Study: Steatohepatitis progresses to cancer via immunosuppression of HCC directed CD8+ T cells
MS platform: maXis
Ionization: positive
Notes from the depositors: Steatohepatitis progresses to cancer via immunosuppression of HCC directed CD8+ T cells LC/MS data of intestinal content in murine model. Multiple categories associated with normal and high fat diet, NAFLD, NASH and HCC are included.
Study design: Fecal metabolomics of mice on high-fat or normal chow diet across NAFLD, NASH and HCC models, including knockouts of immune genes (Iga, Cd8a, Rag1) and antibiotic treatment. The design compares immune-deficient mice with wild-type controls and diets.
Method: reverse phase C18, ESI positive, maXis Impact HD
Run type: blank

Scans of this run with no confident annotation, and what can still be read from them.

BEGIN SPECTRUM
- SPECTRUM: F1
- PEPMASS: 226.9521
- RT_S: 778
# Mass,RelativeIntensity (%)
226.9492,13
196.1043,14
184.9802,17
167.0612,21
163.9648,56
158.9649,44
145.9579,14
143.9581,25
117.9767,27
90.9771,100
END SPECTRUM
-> Reads as inorganic or metal-containing ion. A better scan would help confirm this.

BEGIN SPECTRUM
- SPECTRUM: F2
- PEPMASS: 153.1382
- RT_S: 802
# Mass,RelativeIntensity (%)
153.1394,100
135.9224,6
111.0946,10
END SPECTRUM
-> Ion formula probably C9H17N2+. A better scan would help confirm this.

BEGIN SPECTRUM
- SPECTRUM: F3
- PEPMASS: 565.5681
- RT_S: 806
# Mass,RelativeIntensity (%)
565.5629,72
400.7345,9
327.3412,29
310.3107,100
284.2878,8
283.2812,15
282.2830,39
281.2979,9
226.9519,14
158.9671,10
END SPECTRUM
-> Tentatively N-[2-(hexadecanoylamino)ethyl]octadecanamide, CCCCCCCCCCCCCCCCCC(=O)NCCNC(=O)CCCCCCCCCCCCCCC or a related isomer (C36H72N2O2, [M+H]+). A better scan would help confirm this.
Peak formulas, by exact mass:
  565.5629 = C36H73N2O2+ precursor
  310.3107 = C20H40NO+
  281.2979 = C18H37N2+
Chance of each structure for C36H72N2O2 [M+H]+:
  N-[2-(hexadecanoylamino)ethyl]octadecanamide, CCCCCCCCCCCCCCCCCC(=O)NCCNC(=O)CCCCCCCCCCCCCCC (0.69)
  other (0.31)

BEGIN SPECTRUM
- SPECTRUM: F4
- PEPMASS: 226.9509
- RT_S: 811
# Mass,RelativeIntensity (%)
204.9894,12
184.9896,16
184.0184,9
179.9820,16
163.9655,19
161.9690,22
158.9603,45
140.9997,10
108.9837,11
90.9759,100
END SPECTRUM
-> Reads as inorganic or metal-containing ion. A better scan would help confirm this.

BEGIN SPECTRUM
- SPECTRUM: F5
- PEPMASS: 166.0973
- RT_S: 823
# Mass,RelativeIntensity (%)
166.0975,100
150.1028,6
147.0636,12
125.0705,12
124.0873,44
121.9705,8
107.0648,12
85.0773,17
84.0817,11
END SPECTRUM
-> C8H12N3O+; most likely C8H11N3O as [M+H]+. No structure assigned.
Peak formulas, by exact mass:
  166.0975 = C8H12N3O+ precursor
  125.0705 = C6H9N2O+ loss of C2H3N
  124.0873 = C6H10N3+ loss of C2H2O
  85.0773 = C4H9N2+ loss of C4H3NO
  84.0817 = C5H10N+ loss of C3H2N2O

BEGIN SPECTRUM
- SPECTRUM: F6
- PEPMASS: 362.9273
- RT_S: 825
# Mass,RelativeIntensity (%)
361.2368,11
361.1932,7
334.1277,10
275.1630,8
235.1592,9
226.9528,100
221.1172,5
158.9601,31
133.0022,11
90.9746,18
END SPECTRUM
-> Reads as inorganic or metal-containing ion. A better scan would help confirm this.

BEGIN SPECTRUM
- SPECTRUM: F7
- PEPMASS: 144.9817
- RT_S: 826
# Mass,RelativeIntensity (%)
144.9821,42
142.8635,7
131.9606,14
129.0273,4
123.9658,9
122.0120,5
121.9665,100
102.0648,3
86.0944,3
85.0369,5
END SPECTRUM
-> Reads as inorganic or metal-containing ion.

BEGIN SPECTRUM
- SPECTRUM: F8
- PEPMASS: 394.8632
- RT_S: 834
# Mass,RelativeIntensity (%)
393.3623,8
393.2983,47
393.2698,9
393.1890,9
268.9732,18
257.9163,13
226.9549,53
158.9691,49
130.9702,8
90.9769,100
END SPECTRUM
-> Reads as inorganic or metal-containing ion. A better scan would help confirm this.

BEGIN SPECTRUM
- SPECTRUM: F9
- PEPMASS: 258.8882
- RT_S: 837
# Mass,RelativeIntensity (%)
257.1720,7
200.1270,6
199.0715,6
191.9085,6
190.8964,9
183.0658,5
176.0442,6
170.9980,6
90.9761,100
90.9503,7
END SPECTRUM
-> Reads as inorganic or metal-containing ion.

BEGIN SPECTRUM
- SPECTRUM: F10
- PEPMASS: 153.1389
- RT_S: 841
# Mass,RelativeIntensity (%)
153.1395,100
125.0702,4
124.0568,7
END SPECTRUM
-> Ion formula probably C9H17N2+. A better scan would help confirm this.

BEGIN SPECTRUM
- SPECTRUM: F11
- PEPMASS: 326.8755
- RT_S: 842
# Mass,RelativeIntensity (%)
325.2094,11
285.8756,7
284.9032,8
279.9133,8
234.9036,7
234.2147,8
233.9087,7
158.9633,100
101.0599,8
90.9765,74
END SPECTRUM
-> Reads as inorganic or metal-containing ion. A better scan would help confirm this.

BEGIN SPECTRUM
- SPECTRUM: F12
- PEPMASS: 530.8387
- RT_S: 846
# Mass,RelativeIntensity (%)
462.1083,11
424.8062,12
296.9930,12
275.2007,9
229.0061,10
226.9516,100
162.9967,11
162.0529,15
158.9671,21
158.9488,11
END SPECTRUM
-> Reads as inorganic or metal-containing ion. A better scan would help confirm this.

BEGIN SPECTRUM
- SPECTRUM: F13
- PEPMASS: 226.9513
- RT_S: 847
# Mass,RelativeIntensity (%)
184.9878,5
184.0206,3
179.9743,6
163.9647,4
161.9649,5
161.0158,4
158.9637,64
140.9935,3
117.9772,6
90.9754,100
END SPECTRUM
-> Reads as inorganic or metal-containing ion.

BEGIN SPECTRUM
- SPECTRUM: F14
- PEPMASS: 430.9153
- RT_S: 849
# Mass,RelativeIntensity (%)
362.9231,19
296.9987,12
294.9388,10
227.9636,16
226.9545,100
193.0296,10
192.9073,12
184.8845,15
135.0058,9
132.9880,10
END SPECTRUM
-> Reads as inorganic or metal-containing ion. A better scan would help confirm this.

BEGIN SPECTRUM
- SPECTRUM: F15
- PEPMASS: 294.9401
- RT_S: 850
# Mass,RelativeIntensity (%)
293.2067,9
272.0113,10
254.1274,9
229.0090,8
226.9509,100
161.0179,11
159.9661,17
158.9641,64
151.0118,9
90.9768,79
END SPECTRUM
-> Likely salt cluster ion: C4O4F6Na3+.

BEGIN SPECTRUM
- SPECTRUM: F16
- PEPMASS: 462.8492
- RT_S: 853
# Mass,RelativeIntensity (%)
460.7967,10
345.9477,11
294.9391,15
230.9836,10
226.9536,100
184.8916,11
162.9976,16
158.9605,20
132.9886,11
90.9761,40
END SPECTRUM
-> Reads as inorganic or metal-containing ion. A better scan would help confirm this.

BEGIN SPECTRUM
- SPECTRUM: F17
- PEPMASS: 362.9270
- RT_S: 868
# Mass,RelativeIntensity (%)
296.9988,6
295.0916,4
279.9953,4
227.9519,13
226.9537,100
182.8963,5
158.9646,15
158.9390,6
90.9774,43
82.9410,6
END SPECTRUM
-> Reads as inorganic or metal-containing ion.

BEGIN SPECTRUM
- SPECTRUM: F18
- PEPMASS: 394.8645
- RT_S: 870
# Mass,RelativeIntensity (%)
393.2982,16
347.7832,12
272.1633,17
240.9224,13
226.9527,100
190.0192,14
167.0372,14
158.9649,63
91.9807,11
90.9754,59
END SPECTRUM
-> Reads as inorganic or metal-containing ion.

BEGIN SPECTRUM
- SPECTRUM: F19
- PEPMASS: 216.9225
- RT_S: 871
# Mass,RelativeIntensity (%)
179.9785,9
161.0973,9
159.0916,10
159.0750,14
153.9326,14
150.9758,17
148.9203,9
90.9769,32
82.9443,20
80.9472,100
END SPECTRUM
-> Likely salt cluster ion: C2O2ClF3Na3+.

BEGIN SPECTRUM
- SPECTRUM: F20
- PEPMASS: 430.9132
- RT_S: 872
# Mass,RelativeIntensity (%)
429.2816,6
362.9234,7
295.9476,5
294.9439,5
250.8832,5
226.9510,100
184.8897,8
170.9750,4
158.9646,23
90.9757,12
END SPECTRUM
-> Reads as inorganic or metal-containing ion.

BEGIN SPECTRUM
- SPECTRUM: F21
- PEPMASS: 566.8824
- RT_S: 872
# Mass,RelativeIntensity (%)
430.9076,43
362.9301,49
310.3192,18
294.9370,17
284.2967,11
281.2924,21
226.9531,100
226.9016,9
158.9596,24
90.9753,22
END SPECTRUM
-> Reads as inorganic or metal-containing ion. A better scan would help confirm this.

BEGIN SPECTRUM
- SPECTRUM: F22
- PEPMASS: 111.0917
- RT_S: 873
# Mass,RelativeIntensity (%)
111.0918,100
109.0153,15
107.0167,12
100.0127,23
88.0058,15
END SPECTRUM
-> Ion formula probably C6H11N2+. A better scan would help confirm this.

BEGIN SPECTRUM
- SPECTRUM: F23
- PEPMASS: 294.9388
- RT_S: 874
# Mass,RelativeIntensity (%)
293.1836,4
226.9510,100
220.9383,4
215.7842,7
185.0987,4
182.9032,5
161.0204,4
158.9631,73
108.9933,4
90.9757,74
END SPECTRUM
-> Likely salt cluster ion: C4O4F6Na3+.

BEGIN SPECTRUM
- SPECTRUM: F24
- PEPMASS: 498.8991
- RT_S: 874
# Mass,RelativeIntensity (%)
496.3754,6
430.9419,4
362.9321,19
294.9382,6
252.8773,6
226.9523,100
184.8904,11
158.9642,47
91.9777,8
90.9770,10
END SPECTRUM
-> Reads as inorganic or metal-containing ion.

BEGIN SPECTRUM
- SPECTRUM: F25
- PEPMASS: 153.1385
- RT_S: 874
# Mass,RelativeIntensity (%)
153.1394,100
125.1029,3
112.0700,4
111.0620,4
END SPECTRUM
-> The ion is C9H17N2+. A better scan would help confirm this.

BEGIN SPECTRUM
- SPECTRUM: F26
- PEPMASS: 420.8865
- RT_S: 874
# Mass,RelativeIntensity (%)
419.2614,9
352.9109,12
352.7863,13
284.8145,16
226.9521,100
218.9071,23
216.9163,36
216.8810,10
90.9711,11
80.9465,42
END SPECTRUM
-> Reads as inorganic or metal-containing ion. A better scan would help confirm this.

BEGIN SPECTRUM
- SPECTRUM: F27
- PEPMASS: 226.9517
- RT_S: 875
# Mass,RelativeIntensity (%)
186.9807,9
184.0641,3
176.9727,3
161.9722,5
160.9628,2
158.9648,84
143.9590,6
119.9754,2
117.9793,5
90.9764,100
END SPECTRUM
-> Likely salt cluster ion: C3HO4F3Na3+. A better scan would help confirm this.

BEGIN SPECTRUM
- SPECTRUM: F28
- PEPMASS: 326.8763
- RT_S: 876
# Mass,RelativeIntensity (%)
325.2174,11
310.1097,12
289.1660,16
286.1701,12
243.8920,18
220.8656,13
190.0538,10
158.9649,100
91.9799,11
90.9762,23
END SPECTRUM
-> Reads as inorganic or metal-containing ion. A better scan would help confirm this.

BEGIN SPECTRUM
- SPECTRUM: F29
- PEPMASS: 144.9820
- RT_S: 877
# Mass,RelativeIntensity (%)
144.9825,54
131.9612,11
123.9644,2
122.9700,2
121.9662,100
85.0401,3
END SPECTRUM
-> Reads as inorganic or metal-containing ion.

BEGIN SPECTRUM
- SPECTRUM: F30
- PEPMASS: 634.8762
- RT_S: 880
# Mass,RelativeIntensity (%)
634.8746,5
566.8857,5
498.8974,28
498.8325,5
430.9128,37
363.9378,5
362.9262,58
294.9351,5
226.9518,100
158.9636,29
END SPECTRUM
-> Reads as inorganic or metal-containing ion.
